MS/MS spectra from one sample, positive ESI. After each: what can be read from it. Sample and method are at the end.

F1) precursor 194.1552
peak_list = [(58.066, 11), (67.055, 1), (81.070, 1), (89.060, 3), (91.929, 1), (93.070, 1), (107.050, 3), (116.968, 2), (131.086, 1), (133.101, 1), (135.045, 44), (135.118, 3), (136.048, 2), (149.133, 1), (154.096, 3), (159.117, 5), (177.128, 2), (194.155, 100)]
Likely formula C12H19NO ([M+H]+, ion C12H20NO+). RT = 0.1 min

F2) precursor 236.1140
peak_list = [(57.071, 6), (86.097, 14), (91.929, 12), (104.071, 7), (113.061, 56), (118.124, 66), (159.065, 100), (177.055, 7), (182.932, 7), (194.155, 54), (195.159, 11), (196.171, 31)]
Best ion formula, uncertain: C9H18NO6+. RT = 0.1 min.
Assigned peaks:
  159.065 C7H11O4+ (C2H7NO2 lost)
  113.061 C6H9O2+
  57.071 C4H9+

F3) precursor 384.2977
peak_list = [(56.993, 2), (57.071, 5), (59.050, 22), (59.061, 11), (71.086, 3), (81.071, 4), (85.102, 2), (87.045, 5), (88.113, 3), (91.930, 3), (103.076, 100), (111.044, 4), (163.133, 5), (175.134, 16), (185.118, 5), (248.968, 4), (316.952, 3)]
Likely formula C18H38O7 ([M+NH4]+, ion C18H42NO7+). Class: Organooxygen compounds. This scan alone may not settle the call. RT = 0.1 min.
Assigned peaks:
  185.118 C10H17O3+
  175.134 C9H19O3+
  163.133 C8H19O3+
  111.044 C6H7O2+
  103.076 C5H11O2+
  87.045 C4H7O2+
  81.071 C6H9+
  59.050 C3H7O+
  57.071 C4H9+
Chance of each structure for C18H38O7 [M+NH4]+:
  CCCCOCCOCCOCOCOCCOCCOCCCC (in silico), p=17%
  none of these, p=83%

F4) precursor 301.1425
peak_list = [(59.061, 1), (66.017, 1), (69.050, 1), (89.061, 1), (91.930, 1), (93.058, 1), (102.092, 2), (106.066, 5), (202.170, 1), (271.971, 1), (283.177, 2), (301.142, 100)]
Fragments with one fitting formula: 106.066 C7H8N+, 89.061 C4H9O2+, 59.061 C2H7N2+. Commonly read as 89.061 (polyethylene glycol unit), though other structures fit. RT = 0.2 min

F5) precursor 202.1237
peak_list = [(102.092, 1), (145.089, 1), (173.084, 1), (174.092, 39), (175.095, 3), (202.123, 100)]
Tentatively 6-ethoxy-2,4-dimethylquinoline, CCOc1ccc2nc(C)cc(C)c2c1 (C13H15NO, [M+H]+). Class: Quinolines and derivatives. RT = 0.2 min.
Assigned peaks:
  202.123 precursor
  174.092 C11H12NO+ (C2H4 lost)
Chance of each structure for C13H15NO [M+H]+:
  6-ethoxy-2,4-dimethylquinoline, CCOc1ccc2nc(C)cc(C)c2c1, p=67%
  none of these, p=33%

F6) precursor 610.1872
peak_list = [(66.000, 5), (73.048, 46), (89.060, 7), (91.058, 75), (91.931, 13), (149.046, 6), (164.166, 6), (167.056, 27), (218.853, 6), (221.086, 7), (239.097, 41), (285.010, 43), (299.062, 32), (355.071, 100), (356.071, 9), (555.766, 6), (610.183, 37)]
Reads as siloxane background ion. RT = 0.2 min

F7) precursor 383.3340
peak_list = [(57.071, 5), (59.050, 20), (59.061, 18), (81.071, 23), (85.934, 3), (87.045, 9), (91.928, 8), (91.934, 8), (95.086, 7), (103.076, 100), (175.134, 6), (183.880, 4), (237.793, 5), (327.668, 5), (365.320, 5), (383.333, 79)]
Best ion formula, uncertain: C27H43O+. This spectrum alone may not be enough to confirm it. RT = 0.3 min

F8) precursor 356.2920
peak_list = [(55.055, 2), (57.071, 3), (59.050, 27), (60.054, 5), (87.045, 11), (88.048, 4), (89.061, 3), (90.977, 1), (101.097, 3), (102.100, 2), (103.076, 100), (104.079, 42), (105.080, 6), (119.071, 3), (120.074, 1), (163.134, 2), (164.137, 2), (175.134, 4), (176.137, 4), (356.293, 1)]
Likely formula C17H36O6 ([M+NH4]+, ion C17H40NO6+). The selected precursor is its M+2 isotope peak. RT = 0.4 min

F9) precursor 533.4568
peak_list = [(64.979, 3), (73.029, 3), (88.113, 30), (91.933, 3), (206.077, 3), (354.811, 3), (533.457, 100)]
The ion is C32H62NaO4+. This ion alone may not settle the call. RT = 0.5 min

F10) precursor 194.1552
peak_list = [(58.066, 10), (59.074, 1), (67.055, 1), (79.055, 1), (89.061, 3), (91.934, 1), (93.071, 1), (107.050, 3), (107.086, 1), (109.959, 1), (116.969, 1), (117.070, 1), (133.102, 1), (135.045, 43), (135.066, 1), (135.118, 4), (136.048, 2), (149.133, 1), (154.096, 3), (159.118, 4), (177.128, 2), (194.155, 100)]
Likely formula C12H19NO ([M+H]+, ion C12H20NO+). RT = 0.5 min

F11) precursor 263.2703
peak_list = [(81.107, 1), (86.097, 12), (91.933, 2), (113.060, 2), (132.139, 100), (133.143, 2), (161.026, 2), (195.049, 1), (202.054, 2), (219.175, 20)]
Best ion formula, uncertain: C14H35N2O2+. RT = 0.6 min.
Assigned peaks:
  132.139 C7H18NO+
  86.097 C5H12N+

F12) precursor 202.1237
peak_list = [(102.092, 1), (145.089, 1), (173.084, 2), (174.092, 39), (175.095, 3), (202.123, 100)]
Tentatively 6-ethoxy-2,4-dimethylquinoline, CCOc1ccc2nc(C)cc(C)c2c1 (C13H15NO, [M+H]+). Class: Quinolines and derivatives. RT = 0.6 min.
Assigned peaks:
  202.123 precursor
  174.092 C11H12NO+ (C2H4 lost)
Chance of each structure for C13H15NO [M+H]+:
  6-ethoxy-2,4-dimethylquinoline, CCOc1ccc2nc(C)cc(C)c2c1, p=67%
  none of these, p=33%

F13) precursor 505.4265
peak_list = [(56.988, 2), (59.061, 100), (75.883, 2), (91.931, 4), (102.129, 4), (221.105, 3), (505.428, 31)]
Best ion formula, uncertain: C30H58NaO4+. This ion alone may not settle the call. Much of the strong signal is not assigned to this ion. RT = 0.6 min

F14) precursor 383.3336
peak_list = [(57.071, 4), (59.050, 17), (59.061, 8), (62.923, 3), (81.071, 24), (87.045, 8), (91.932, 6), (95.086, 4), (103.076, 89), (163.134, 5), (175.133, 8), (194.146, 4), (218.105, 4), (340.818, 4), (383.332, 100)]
Best ion formula, uncertain: C27H43O+. This spectrum alone may not be enough to confirm it. RT = 0.6 min

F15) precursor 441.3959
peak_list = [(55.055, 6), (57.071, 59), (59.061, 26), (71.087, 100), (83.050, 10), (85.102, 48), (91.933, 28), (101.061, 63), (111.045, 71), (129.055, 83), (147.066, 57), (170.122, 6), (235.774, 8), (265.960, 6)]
Likely formula C27H52O4 ([M+H]+, ion C27H53O4+). Class: Fatty Acyls. RT = 0.7 min.
Assigned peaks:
  147.066 C6H11O4+
  129.055 C6H9O3+
  111.045 C6H7O2+
  101.061 C5H9O2+
  85.102 C6H13+
  83.050 C5H7O+
  71.087 C5H11+
  57.071 C4H9+
  55.055 C4H7+
Chance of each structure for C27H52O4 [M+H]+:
  CCCCCCCCCCCCCOC(=O)CCCCC(=O)OCCCCCCCC (in silico), p=14%
  none of these, p=86%

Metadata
Instrument: Q-Exactive
Preparation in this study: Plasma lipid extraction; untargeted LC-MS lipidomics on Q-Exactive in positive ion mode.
Run type: pooled QC
Title: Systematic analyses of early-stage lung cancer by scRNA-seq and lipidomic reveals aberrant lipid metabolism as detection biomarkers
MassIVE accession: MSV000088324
